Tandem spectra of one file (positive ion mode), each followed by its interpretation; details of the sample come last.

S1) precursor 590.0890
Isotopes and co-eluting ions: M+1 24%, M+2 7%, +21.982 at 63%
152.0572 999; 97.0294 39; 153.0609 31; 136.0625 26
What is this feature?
[M+H]+ of C16H25N5O15P2; probably GDP-L-fucose, CC1OC(OP(=O)(O)OP(=O)(O)OCC2OC(n3cnc4c(=O)[nH]c(N)nc43)C(O)C2O)C(O)C(O)C1O or a near isomer. Likely class: Purine nucleotides. Estimated probability 0.74. RT = 94 s CE 30.
Fragment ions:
  152.0572: C5H6N5O+
Ranked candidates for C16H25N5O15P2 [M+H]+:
  GDP-L-fucose, CC1OC(OP(=O)(O)OP(=O)(O)OCC2OC(n3cnc4c(=O)[nH]c(N)nc43)C(O)C2O)C(O)C(O)C1O (74%)
  CC(OP(=O)(OCC1OC(n2cnc3c(=O)[nH]c(N)nc32)C(O)C1O)OP(=O)(O)O)C(O)C(O)C(O)C=O (5%)
  other (21%)

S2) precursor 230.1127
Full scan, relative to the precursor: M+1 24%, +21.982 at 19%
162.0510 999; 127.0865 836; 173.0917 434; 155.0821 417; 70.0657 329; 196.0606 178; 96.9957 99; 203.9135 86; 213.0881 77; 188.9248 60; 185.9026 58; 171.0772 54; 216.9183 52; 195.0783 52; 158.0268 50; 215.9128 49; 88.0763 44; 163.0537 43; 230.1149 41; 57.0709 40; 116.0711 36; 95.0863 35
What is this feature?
[M+H]+ of C9H15N3O4; a weak lead is Gly-Pro-Gly, NCC(=O)N1CCCC1C(=O)NCC(=O)O or something close to it. Likely class: Carboxylic acids and derivatives. Estimated probability 0.67. RT = 94 s CE 30.
Fragment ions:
  57.0709: C4H9+ (loss of C5H7N3O4)
  70.0657: C4H8N+ (loss of C5H8N2O4)
  88.0763: C4H10NO+ (loss of C5H6N2O3)
  127.0865: C6H11N2O+ (loss of C3H5NO3)
  155.0821: C7H11N2O2+ (loss of C2H5NO2)
  162.0510: C4H8N3O4+ (loss of C5H8)
  171.0772: C7H11N2O3+ (loss of C2H5NO)
  173.0917: C7H13N2O3+ (loss of C2H3NO)
  213.0881: C9H13N2O4+ (loss of NH3)
  230.1149: precursor
Ranked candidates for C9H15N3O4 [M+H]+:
  Gly-Pro-Gly, NCC(=O)N1CCCC1C(=O)NCC(=O)O (67%)
  other (33%)

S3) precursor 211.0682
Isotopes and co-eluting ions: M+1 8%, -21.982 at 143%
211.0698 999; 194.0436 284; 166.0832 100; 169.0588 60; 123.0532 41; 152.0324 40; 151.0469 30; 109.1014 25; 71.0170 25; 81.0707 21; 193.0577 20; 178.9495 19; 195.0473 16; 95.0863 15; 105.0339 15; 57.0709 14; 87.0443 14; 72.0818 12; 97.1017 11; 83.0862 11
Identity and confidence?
Likely Aceglutamide, CC(=O)NC(CCC(N)=O)C(=O)O (C7H12N2O4, [M+Na]+). Likely class: Carboxylic acids and derivatives. Estimated probability 0.90. RT = 95 s CE 30.
Fragment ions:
  57.0709: C4H9+ (loss of C3H3N2NaO4)
  72.0818: C4H10N+ (loss of C3H2NNaO4)
  81.0707: C6H9+ (loss of CH3N2NaO4)
  87.0443: C4H7O2+ (loss of C3H5N2NaO2)
  95.0863: C7H11+ (loss of HN2NaO4)
  105.0339: C7H5O+ (loss of H7N2NaO3)
  123.0532: C4H8N2NaO+ (loss of C3H4O3)
  152.0324: C5H7NNaO3+ (loss of C2H5NO)
  169.0588: C5H10N2NaO3+ (loss of C2H2O)
  194.0436: C7H9NNaO4+ (loss of NH3)
  211.0698: precursor
Ranked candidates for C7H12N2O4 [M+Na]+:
  Aceglutamide, CC(=O)NC(CCC(N)=O)C(=O)O (90%)
  other (10%)

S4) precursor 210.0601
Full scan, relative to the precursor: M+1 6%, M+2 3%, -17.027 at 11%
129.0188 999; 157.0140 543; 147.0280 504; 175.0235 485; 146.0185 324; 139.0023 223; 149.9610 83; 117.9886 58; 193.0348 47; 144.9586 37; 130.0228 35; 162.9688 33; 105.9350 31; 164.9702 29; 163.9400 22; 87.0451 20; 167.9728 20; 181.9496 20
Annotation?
Tentatively Citric acid, O=C(O)CC(O)(CC(=O)O)C(=O)O (C6H8O7, [M+NH4]+). Likely class: Carboxylic acids and derivatives. Estimated probability 0.56. RT = 106 s CE 30.
Fragment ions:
  129.0188: C5H5O4+ (loss of CH7NO3)
  157.0140: C6H5O5+ (loss of 2 H2O + NH3)
  175.0235: C6H7O6+ (loss of H2O + NH3)
  193.0348: C6H9O7+ (loss of NH3)
Ranked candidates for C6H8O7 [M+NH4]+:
  Citric acid, O=C(O)CC(O)(CC(=O)O)C(=O)O (56%)
  2-(dioxiran-3-ylmethyl)-2-hydroxybutanedioic acid, O=C(O)CC(O)(CC1OO1)C(=O)O (8%)
  1-hydroxypropane-1,1,3-tricarboxylic acid, O=C(O)CCC(O)(C(=O)O)C(=O)O (6%)
  2-[(3R)-3,5,5-trihydroxy-2-oxooxolan-3-yl]acetic acid, O=C(O)CC1(O)CC(O)(O)OC1=O (3%)
  other (27%)

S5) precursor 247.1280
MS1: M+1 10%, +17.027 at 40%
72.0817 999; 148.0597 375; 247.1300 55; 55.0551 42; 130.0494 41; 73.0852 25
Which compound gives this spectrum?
[M+H]+ of C10H18N2O5; probably Val-Glu, CC(C)C(N)C(=O)NC(CCC(=O)O)C(=O)O or a near isomer. Likely class: Carboxylic acids and derivatives. Estimated probability 0.83. RT = 106 s CE 30.
Fragment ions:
  55.0551: C4H7+ (loss of C6H12N2O5)
  72.0817: C4H10N+ (loss of C6H9NO5)
  130.0494: C5H8NO3+ (loss of C5H11NO2)
  247.1300: precursor
Ranked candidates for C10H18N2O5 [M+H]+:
  Val-Glu, CC(C)C(N)C(=O)NC(CCC(=O)O)C(=O)O (83%)
  other (17%)

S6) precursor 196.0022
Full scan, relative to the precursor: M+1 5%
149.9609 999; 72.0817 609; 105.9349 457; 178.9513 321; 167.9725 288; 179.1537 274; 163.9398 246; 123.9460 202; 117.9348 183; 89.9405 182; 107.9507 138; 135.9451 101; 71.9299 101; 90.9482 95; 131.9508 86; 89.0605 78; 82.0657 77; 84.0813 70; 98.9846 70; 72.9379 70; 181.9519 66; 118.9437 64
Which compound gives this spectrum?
Likely inorganic or metal-containing ion. Estimated probability 0.80. RT = 107 s CE 30.

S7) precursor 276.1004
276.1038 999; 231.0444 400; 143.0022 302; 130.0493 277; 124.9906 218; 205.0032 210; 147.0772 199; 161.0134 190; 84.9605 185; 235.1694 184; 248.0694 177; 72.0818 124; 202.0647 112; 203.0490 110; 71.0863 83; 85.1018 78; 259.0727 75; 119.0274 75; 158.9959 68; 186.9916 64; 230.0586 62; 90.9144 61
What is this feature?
Precursor loses C2H7N to 231.0444. Low-mass fragments fit 147.0772 C5H11N2O3+, 85.1018 C6H13+, 71.0863 C5H11+. No formula scored well. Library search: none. RT = 110 s CE 30.

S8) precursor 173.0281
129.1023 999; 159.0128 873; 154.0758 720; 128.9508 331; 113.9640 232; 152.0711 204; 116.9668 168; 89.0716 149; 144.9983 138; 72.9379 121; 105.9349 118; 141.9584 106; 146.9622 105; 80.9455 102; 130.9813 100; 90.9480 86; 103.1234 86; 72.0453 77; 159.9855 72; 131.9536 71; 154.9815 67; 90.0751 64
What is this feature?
Likely inorganic or metal-containing ion. Estimated probability 0.80. RT = 114 s CE 30.

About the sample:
Organism or sample type: Homo sapiens
Instrument: Agilent 6545 QTOF
Genotype: KDM2B knockdown (shKDM2B)
Extract: 80% methanol
Strain: MDA-MB-231
Material: breast cancer cells
This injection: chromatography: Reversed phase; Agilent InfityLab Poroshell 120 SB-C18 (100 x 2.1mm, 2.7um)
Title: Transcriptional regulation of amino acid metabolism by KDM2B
